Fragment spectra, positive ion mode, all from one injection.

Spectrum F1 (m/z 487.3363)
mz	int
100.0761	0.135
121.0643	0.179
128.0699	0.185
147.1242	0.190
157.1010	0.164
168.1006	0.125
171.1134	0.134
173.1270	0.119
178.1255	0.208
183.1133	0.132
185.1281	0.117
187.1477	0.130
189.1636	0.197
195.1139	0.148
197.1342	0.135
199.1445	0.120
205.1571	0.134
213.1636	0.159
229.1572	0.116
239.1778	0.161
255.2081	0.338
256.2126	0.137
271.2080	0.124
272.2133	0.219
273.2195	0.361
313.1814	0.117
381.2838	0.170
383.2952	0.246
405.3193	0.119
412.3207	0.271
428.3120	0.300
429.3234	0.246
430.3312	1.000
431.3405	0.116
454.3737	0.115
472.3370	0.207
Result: Fragments with one fitting formula: 157.1010 C12H13+, 147.1242 C5H15N4O+, 100.0761 C5H10NO+. Observed at 6.7 min.

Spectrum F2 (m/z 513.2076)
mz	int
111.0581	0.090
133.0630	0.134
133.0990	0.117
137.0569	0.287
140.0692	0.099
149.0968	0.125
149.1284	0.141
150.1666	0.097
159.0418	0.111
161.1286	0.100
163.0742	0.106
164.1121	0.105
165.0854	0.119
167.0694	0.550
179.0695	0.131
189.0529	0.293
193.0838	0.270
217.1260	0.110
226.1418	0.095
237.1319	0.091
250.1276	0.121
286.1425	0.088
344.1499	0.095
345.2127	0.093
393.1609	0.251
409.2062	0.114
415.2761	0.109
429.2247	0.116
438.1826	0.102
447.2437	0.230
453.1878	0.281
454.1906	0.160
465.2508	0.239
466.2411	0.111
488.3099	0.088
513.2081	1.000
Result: Tentative composition C26H34NaO9+. Observed at 7.4 min.

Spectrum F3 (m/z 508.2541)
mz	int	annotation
104.0602	0.103
124.0755	0.107
133.0639	0.173	C9H9O+
137.0586	0.877	C8H9O2+
145.0638	0.107	C10H9O+
152.0457	0.101	C8H8O3+•
161.0586	0.173	C10H9O2+
163.0735	0.222
167.0680	1.000
175.1462	0.230
179.0757	0.158
185.0965	0.201	C13H13O+
187.1389	0.101
193.0869	0.706	C14H11N+•
194.0869	0.255
202.0486	0.123	C11H8NO3+
203.0501	0.110
203.1008	0.175
207.1387	0.120
214.0114	0.104
218.1205	0.114
231.2519	0.112
233.1208	0.126
235.1342	0.143	C17H17N+•
237.1159	0.107
243.1786	0.101
294.1295	0.106
325.2000	0.112	C18H29O5+
355.3127	0.114
363.2246	0.117
371.1835	0.160	C22H27O5+
435.2026	0.112	C26H29NO5+•
465.2772	0.109
466.2569	0.186	C25H38O8+•
471.2863	0.127
508.2497	0.132	C26H38NO9+ precursor
Result: Tentative composition C26H38NO9+. (p = 0.53). Observed at 7.5 min.

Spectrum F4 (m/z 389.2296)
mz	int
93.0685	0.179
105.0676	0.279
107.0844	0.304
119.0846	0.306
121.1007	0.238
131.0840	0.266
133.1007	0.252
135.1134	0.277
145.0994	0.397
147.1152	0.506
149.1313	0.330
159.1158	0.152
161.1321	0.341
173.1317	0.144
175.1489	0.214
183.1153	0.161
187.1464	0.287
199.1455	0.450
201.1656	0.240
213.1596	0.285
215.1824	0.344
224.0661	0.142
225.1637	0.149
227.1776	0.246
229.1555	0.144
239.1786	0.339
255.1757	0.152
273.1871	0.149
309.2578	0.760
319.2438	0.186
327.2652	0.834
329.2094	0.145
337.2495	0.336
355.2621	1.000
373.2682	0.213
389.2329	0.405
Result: Losses from the precursor: C2H4O2 to 329.2094, C6H10O5 to 227.1776. Fragments with one fitting formula: 173.1317 C13H17+, 161.1321 C12H17+, 159.1158 C12H15+, 149.1313 C11H17+, 133.1007 C10H13+, 121.1007 C9H13+, 119.0846 C9H11+, 107.0844 C8H11+. Observed at 7.7 min.

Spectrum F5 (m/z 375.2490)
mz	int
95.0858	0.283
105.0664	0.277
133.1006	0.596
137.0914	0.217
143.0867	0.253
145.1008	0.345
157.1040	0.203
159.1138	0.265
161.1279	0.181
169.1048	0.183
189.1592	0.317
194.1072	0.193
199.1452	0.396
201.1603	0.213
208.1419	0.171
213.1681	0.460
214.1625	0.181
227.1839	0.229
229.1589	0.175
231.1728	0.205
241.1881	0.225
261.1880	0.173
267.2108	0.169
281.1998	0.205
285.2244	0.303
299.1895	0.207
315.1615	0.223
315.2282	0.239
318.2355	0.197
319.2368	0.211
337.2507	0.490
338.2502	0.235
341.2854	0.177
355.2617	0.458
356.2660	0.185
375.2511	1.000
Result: Tentative composition C21H36NaO4+. Some main peaks are unassigned, so the spectrum may be mixed. Observed at 8.2 min.

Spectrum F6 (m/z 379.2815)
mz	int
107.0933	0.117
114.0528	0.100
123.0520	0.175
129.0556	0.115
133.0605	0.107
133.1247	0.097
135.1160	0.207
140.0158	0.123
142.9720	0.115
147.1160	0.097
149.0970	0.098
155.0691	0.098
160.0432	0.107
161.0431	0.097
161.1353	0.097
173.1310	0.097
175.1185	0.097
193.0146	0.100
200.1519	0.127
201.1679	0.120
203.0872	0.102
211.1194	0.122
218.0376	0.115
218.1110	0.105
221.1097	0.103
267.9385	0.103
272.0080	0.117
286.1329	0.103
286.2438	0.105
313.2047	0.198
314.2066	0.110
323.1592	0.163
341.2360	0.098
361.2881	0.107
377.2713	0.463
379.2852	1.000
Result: Fragments with one fitting formula: 147.1160 C11H15+, 135.1160 C10H15+. Observed at 8.3 min.

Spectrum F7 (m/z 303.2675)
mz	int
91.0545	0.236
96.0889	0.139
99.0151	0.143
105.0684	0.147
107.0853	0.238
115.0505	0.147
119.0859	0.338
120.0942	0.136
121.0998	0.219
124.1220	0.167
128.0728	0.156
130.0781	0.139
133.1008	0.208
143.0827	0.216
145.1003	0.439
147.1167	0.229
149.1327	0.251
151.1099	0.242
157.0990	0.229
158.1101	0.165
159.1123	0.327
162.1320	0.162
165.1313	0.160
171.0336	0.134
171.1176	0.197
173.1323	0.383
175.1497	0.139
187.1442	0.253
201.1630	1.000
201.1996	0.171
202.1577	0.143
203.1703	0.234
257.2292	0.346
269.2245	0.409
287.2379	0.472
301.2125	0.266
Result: Tentative composition C21H35O+. Observed at 11.0 min.

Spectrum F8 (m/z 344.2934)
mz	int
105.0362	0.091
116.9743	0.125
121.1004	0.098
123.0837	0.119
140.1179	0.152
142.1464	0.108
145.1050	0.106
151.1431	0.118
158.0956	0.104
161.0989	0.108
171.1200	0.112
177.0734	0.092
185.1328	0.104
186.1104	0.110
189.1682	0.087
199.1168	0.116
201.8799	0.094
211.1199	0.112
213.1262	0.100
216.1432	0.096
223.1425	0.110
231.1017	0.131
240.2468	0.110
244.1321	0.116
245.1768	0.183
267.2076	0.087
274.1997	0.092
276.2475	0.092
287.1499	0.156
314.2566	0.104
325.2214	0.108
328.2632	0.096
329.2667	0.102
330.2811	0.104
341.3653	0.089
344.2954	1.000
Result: Tentative composition C23H38NO+. Some main peaks are unassigned, so the spectrum may be mixed. Observed at 13.9 min.

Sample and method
Organism or sample type: Homo sapiens
Instrument: maXis
Study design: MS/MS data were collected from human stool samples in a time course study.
Material: stool
Method: maXis instrument, MS/MS
Project: Human Stool Study from Human Stool
MassIVE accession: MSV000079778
